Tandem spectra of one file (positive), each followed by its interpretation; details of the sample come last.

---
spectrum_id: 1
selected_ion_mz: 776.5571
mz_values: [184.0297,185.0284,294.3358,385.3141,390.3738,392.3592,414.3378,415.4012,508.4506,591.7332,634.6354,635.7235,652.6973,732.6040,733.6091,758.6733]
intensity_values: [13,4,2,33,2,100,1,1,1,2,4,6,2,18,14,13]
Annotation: The ion is C45H79NO7P+. A better scan would help confirm this. tR 58.3 min.

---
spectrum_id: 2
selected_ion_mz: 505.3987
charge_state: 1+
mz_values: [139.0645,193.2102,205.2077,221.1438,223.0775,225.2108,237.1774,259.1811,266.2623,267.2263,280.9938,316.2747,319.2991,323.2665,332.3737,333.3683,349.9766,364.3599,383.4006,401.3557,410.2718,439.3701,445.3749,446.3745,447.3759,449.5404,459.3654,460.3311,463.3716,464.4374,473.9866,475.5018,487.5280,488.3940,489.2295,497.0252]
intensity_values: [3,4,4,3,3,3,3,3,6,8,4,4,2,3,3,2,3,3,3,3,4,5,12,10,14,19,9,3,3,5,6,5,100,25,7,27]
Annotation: Tentative composition C30H53N2O4+. A better scan would help confirm this. tR 57.3 min.

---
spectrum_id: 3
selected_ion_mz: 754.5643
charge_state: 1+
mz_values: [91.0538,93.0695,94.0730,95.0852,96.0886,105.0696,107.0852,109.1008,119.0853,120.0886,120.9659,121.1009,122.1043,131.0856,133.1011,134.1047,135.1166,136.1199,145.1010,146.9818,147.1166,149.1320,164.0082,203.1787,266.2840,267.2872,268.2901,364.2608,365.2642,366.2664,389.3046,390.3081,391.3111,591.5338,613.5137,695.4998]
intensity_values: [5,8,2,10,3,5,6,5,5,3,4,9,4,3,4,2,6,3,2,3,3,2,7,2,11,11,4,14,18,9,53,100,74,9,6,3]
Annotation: Low-mass fragments fit 135.1166 C10H15+, 121.1009 C9H13+, 119.0853 C9H11+, 109.1008 C8H13+, 107.0852 C8H11+, 105.0696 C8H9+, 95.0852 C7H11+, 93.0695 C7H9+, 91.0538 C7H7+. Formula: undetermined. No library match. tR 57.6 min.

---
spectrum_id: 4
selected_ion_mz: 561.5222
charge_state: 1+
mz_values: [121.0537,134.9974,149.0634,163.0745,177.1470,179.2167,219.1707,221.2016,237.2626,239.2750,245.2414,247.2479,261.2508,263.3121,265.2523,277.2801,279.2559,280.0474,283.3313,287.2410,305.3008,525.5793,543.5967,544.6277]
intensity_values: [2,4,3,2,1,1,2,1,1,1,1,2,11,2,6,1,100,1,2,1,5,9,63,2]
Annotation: Tentative composition C37H69O3+. A better scan would help confirm this. Much of the strong signal is not assigned to this ion. tR 57.9 min.

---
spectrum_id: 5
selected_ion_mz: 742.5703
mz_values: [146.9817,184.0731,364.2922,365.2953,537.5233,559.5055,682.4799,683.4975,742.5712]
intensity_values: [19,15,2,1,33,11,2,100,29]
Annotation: Tentative composition C40H82NNaO7P+. Class: Glycerophospholipids. tR 58.1 min.
Fragment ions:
  742.5712: C40H82NNaO7P+ (precursor)
  683.4975: C37H73NaO7P+ (C3H9N lost)
  537.5233: C35H69O3+
  146.9817: C2H5NaO4P+

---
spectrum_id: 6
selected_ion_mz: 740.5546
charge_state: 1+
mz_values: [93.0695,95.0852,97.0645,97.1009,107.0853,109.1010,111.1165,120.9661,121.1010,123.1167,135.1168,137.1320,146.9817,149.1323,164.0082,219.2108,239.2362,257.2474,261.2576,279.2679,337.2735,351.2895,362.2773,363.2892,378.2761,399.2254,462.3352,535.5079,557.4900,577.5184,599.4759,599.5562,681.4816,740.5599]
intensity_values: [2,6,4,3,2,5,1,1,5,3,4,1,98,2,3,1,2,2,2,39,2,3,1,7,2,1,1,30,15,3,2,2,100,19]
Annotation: Ion C40H80NNaO7P+, likely [M+Na]+ of C40H80NO7P; structure open. Class: Glycerophospholipids. tR 57.5 min.
Fragment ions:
  740.5599: C40H80NNaO7P+ (precursor)
  681.4816: C37H71NaO7P+ (C3H9N lost)
  363.2892: C23H39O3+
  279.2679: C19H35O+
  146.9817: C2H5NaO4P+
  135.1168: C10H15+
  121.1010: C9H13+
  109.1010: C8H13+
  97.0645: C6H9O+
  95.0852: C7H11+

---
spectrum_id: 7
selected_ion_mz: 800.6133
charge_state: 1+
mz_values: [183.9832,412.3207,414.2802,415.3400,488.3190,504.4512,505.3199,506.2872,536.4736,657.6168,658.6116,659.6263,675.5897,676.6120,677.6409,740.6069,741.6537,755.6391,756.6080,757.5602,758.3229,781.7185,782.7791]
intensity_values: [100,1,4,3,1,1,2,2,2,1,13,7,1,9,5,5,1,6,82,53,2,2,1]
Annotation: Tentative composition C45H87NO8P+. A better scan would help confirm this. tR 57.8 min.

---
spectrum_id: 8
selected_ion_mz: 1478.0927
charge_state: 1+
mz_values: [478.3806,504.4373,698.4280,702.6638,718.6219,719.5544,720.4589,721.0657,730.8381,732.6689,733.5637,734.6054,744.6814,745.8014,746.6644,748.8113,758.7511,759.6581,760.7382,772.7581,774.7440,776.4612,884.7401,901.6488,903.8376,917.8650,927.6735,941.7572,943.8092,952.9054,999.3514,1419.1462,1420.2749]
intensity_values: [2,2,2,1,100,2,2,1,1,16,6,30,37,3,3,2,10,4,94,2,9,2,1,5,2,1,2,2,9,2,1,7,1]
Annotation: Tentative composition C82H156N2NaO14P2+. This ion alone may not settle the call. Much of the strong signal is not assigned to this ion. tR 57.9 min.

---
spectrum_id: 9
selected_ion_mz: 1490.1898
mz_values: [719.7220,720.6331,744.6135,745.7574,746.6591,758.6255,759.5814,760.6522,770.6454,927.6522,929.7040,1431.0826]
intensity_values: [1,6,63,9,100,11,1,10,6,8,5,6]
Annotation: Tentative composition C82H168N2NaO14P2+. This ion alone may not settle the call. Much of the strong signal is not assigned to this ion. tR 58.2 min.

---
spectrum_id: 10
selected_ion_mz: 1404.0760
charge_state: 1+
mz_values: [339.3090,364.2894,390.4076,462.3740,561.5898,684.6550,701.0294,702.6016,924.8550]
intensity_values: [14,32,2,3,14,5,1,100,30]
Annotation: Tentative composition C78H153N2O14P2+. This ion alone may not settle the call. Much of the strong signal is not assigned to this ion. tR 57.9 min.

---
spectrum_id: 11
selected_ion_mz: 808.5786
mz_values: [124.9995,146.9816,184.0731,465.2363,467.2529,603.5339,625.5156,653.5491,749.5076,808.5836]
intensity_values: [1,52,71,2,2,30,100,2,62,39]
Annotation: Tentative composition C44H84NNaO8P+. Class: Glycerophospholipids. tR 57.4 min.
Fragment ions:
  808.5836: C44H84NNaO8P+ (precursor)
  749.5076: C41H75NaO8P+ (C3H9N lost)
  146.9816: C2H5NaO4P+

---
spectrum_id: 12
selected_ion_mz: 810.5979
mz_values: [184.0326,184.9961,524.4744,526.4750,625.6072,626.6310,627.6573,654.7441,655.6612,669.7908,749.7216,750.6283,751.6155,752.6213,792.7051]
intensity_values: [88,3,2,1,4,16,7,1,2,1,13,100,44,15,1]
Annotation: Tentative composition C46H85NO8P+. tR 57.7 min.

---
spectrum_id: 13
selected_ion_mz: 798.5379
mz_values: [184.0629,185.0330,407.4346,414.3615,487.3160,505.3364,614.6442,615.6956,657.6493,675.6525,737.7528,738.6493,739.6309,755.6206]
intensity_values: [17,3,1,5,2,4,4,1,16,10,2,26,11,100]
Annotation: The ion is C45H78NNaO7P+. A better scan would help confirm this. Much of the strong signal is not assigned to this ion. tR 57.8 min.

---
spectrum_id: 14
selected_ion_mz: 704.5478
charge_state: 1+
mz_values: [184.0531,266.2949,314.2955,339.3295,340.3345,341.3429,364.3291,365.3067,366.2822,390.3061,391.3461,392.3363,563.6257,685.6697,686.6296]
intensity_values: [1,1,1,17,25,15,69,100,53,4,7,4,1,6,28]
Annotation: Tentative composition C39H77NO7P+. The selected precursor is its M+2 isotope peak. tR 57.8 min.

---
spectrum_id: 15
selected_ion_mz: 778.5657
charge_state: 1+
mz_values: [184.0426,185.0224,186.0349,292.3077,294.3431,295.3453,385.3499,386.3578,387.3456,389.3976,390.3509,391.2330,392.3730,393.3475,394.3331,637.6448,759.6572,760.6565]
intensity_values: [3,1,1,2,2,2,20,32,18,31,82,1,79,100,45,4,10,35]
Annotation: Tentative composition C45H79NO7P+. The selected precursor is its M+2 isotope peak. tR 57.7 min.

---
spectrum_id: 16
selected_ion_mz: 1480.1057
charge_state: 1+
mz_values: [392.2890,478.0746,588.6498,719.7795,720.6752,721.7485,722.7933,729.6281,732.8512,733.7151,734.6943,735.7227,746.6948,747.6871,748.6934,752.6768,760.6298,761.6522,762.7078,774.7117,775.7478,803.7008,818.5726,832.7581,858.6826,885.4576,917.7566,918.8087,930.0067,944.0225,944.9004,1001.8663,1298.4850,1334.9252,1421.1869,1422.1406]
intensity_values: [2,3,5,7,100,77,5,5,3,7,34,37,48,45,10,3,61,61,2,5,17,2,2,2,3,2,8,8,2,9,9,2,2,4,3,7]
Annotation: Tentative composition C84H157N2O14P2+. This ion alone may not settle the call. Much of the strong signal is not assigned to this ion. tR 58.3 min.

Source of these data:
Organism or sample type: Homo sapiens
Mass spectrometer: LTQ Orbitrap Velos
Method: lipidomics, positive mode
Time: 0 hours
Treatment: mock infection
Material: Calu-3 2B4 cells
Data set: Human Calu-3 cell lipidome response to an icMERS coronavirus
